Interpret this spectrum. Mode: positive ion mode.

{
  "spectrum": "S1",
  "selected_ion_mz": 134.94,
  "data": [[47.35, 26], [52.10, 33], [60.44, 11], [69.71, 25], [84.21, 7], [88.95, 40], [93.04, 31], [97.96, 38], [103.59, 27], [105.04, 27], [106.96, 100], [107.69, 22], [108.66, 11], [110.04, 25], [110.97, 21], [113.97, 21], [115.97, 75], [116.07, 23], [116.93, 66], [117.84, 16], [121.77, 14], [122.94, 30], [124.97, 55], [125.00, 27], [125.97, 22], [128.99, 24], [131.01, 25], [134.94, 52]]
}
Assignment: Reads as inorganic or metal-containing ion. This scan alone may not settle the call. Confidence 0.62. Observed at 329 s.

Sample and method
Organism: Mus musculus
Mass spectrometer: maXis
Study design: Mass spectrometry of mouse samples from a maternal immune stimulation model of autism. Samples cover feces, intestine, cecum, brain and serum, plus plant feed and control runs.
Material: intestine
Dataset: Autism MIA mouse model 20140808
Keywords: proteomics
Accession: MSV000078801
